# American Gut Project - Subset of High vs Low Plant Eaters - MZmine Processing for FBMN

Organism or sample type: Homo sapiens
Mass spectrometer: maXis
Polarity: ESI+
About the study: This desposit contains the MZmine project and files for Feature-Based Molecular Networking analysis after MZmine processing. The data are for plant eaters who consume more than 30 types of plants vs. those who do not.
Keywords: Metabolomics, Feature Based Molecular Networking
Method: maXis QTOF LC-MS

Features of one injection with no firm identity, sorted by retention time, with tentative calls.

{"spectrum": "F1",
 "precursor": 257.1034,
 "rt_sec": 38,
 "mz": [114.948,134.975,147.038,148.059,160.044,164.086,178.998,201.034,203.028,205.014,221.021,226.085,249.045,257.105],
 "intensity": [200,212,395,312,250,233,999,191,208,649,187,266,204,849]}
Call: No formula scored well. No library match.

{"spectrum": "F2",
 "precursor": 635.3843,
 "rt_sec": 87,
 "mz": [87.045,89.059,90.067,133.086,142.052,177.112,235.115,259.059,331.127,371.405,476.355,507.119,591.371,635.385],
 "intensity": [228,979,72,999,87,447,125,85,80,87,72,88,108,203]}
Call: Likely HO-PEG14-OH, OCCOCCOCCOCCOCCOCCOCCOCCOCCOCCOCCOCCOCCOCCO (C28H58O15, [M+H]+). Likely class: Organooxygen compounds. (p = 0.85).
Annotated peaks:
  89.059 = C4H9O2+ from *CCOCCO
  133.086 = C6H13O3+ from *CCOCCOCCO
  177.112 = C8H17O4+ from *CCOCCOCCOCCO
  259.059 = C14H11O5+
  635.385 = C28H59O15+ precursor
Structure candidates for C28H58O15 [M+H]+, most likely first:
  HO-PEG14-OH, OCCOCCOCCOCCOCCOCCOCCOCCOCCOCCOCCOCCOCCOCCO, p=0.85
  other, p=0.15

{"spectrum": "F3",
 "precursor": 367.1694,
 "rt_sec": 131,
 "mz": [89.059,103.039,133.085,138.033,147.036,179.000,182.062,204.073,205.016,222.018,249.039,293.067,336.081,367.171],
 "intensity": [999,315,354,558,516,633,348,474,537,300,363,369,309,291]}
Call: Fragments with one fitting formula: 103.039 C4H7O3+, 89.059 C4H9O2+. No formula scored well. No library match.

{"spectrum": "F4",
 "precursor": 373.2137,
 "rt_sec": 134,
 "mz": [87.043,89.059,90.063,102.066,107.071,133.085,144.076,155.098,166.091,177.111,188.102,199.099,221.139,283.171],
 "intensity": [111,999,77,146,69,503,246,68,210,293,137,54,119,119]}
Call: Reads as magnesium adduct ion (MgC11H33N4O8+). (p = 0.58)

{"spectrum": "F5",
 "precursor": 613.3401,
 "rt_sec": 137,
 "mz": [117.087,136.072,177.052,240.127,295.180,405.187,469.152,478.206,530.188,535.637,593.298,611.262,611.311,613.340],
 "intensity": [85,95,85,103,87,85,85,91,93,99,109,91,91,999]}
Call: Ion formula C26H54NaO14+; adduct and structure open. Another ion of the same compound would help confirm this.

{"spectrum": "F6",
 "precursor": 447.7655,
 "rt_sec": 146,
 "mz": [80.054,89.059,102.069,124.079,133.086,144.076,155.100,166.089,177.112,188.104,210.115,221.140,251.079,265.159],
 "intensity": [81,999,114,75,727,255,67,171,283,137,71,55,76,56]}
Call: Fragments with one fitting formula: 144.076 C5H10N3O2+, 89.059 C4H9O2+. No formula scored well. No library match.

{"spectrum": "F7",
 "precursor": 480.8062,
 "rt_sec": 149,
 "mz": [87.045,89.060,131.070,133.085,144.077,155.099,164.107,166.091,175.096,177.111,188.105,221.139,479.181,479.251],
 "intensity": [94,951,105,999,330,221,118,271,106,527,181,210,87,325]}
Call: Fragments with one fitting formula: 164.107 C10H14NO+, 133.085 C6H13O3+, 89.060 C4H9O2+. No formula scored well. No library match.

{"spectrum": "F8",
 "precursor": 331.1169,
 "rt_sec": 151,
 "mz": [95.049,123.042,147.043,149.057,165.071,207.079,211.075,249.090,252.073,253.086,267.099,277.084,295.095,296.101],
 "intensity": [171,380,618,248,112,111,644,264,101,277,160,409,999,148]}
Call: Ion formula probably C18H19O6+. Another ion of the same compound would help confirm this. (p = 0.74).
Annotated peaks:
  95.049 = C6H7O+
  147.043 = C9H7O2+
  211.075 = C14H11O2+
  249.090 = C17H13O2+
  253.086 = C16H13O3+
  295.095 = C18H15O4+

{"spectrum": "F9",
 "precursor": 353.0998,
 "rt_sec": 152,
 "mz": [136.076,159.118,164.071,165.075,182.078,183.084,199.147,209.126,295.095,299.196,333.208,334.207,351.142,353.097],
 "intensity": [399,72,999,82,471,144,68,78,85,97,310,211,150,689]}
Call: Ion formula C18H18NaO6+; adduct and structure open. Another ion of the same compound would help confirm this. Some main peaks are unassigned, so the spectrum may be mixed.

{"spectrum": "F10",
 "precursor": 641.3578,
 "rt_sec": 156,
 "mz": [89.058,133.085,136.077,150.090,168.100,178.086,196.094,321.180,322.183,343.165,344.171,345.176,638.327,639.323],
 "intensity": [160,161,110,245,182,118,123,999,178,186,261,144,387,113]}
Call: Possibly a dimer of the ion at 321.180. Fragments with one fitting formula: 133.085 C6H13O3+. No formula scored well. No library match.

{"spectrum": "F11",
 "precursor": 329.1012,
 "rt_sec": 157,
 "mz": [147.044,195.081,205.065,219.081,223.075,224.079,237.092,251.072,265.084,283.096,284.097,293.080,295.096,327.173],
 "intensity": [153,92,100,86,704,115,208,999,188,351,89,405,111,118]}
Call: Mass differences fit 2 H2O to 293.080, CH2O2 + H2O to 265.084. No formula scored well. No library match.

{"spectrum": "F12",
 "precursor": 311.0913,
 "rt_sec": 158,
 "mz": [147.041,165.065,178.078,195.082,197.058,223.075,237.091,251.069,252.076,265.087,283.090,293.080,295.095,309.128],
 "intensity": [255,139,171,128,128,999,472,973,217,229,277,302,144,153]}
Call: Mass differences fit H2O to 293.080, C2H4O2 to 251.069, C2H2O3 to 237.091. No formula scored well. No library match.

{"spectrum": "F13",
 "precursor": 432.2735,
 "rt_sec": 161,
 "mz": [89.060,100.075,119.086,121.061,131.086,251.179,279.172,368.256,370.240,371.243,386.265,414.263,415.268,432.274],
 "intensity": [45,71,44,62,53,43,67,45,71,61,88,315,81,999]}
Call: Ion formula probably C25H38NO5+. (p = 0.85).
Annotated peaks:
  100.075 = C5H10NO+
  119.086 = C9H11+
  131.086 = C10H11+
  251.179 = C19H23+
  368.256 = C24H34NO2+
  371.243 = C23H33NO3+•
  414.263 = C25H36NO4+
  432.274 = C25H38NO5+ precursor

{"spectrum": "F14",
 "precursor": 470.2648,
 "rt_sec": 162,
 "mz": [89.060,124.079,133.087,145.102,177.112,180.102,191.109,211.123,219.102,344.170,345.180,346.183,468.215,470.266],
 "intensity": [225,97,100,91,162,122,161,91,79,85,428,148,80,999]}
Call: Fragments with one fitting formula: 89.060 C4H9O2+. No formula scored well. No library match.

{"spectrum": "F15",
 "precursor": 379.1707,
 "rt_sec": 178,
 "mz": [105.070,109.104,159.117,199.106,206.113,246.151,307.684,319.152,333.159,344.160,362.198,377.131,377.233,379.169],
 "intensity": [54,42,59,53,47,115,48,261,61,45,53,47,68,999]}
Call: Ion formula probably C18H28NaO7+. A better scan would help confirm this.

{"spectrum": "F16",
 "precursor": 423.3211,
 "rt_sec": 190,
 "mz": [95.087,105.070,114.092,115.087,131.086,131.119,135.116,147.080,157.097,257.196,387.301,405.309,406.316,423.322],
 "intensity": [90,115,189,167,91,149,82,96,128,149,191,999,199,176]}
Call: Likely formula C24H42N2O4 ([M+H]+, ion C24H43N2O4+). (p = 0.80).
Annotated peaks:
  105.070 = C8H9+
  115.087 = C5H11N2O+
  131.086 = C10H11+
  135.116 = C10H15+
  147.080 = C10H11O+
  157.097 = C7H13N2O2+
  405.309 = C24H41N2O3+
  423.322 = C24H43N2O4+ precursor

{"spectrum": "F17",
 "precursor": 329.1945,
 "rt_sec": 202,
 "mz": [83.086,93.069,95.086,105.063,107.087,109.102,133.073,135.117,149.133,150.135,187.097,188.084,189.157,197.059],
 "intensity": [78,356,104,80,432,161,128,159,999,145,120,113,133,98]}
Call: Ion formula C17H29O6+; adduct and structure open. A better scan would help confirm this.

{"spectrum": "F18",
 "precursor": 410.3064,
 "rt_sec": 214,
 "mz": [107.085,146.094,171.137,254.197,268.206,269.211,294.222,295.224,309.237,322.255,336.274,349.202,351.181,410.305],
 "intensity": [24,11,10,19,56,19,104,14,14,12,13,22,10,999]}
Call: Fragments with one fitting formula: 171.137 C10H19O2+, 107.085 C8H11+. No formula scored well. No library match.

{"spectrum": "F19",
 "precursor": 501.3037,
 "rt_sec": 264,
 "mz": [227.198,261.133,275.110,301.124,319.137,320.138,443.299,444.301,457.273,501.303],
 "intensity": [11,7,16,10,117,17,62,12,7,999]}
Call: Likely CCCCCCCCCCCC(=O)OCCOCCOCCOCCOCCOCC(=O)O or a close isomer (C24H46O9, [M+Na]+). (p = 0.74).
Annotated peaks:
  261.133 = C12H21O6+
  301.124 = C12H22NaO7+
  319.137 = C14H23O8+
  443.299 = C24H43O7+
  501.303 = C24H46NaO9+ precursor
Structure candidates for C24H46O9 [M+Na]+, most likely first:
  CCCCCCCCCCCC(=O)OCCOCCOCCOCCOCCOCC(=O)O, p=0.74
  other, p=0.26

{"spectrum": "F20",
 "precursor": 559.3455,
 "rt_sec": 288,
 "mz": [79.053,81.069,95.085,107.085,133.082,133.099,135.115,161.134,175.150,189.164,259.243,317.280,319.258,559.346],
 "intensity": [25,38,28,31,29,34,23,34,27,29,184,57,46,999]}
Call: Fragments with one fitting formula: 107.085 C8H11+, 95.085 C7H11+. No formula scored well. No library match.

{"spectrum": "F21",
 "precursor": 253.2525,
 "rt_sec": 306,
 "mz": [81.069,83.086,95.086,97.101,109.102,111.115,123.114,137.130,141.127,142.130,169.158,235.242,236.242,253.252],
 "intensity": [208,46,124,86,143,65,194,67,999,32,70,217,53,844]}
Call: Likely formula C17H32O ([M+H]+, ion C17H33O+). (p = 0.89).
Annotated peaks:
  81.069 = C6H9+
  83.086 = C6H11+
  95.086 = C7H11+
  97.101 = C7H13+
  109.102 = C8H13+
  141.127 = C9H17O+
  169.158 = C11H21O+
  235.242 = C17H31+
  253.252 = C17H33O+ precursor

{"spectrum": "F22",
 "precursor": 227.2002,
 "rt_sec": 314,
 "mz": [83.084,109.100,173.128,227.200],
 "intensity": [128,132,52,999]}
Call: Likely formula C14H26O2 ([M+H]+, ion C14H27O2+).

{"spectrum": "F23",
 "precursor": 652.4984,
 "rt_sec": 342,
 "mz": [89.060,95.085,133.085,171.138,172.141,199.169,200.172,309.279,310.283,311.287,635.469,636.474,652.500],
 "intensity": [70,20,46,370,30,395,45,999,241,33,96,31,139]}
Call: Ion formula C34H70NO10+; adduct and structure open.

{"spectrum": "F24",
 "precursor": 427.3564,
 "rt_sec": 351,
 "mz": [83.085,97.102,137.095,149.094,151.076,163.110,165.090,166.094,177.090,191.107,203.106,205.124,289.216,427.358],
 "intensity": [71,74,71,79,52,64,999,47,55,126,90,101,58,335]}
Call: Ion formula probably C29H47O2+. A better scan would help confirm this. (p = 0.81).
Annotated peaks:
  83.085 = C6H11+
  97.102 = C7H13+
  137.095 = C9H13O+
  165.090 = C10H13O2+
  177.090 = C11H13O2+
  203.106 = C13H15O2+
  289.216 = C19H29O2+
  427.358 = C29H47O2+ precursor
Structure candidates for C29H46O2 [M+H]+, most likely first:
  CC(C)=CCCC(C)=CCCC(C)CCCC1(C)CCc2c(C)c(O)c(C)c(C)c2O1, p=0.19
  CC(C)=CCCC(C)=CCCC(C)=CCCC(C)CCc1c(C)c(O)c(C)c(C)c1O, p=0.04
  other, p=0.77

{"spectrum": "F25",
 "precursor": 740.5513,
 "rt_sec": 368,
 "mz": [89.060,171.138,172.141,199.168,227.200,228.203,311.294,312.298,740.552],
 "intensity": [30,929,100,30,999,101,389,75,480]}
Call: Likely CCCCCCCCCCCC(=O)OCCOCCOCCOCCOCCOCCOCCOCCOCCOC(=O)CCCCCCC or a close isomer (C38H74O12, [M+NH4]+). (p = 0.70).
Annotated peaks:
  171.138 = C10H19O2+
  227.200 = C14H27O2+
  311.294 = C20H39O2+
  740.552 = C38H78NO12+ precursor
Structure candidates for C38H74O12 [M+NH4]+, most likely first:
  CCCCCCCCCCCC(=O)OCCOCCOCCOCCOCCOCCOCCOCCOCCOC(=O)CCCCCCC, p=0.70
  CCCCCCCCCCCC(=O)OCCOCCOCCOCCOCCOCCOCCOCCOCCOC(=O)C(CC)CCCC, p=0.06
  other, p=0.24

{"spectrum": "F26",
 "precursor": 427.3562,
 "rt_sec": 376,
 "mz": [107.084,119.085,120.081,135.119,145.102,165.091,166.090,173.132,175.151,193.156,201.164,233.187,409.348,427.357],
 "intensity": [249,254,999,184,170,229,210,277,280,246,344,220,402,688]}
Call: Fragments with one fitting formula: 173.132 C13H17+, 165.091 C10H13O2+, 120.081 C8H10N+, 119.085 C9H11+. No formula scored well. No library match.

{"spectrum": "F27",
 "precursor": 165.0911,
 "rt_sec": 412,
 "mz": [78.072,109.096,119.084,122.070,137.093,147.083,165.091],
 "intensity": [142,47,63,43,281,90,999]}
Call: Ion formula C10H13O2+; adduct and structure open. A better scan would help confirm this.

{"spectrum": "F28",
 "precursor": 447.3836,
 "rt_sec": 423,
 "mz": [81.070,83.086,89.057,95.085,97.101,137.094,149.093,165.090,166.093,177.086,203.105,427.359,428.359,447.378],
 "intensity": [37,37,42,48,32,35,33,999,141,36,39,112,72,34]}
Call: Ion formula probably C29H51O3+. Another ion of the same compound would help confirm this. (p = 0.72).
Annotated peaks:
  95.085 = C7H11+
  165.090 = C10H13O2+
  447.378 = C29H51O3+ precursor

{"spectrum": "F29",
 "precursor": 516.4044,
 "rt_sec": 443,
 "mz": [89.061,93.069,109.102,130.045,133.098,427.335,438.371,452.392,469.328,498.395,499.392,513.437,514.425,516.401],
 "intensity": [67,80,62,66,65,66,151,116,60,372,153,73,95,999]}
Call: Ion formula C32H54NO4+; adduct and structure open.
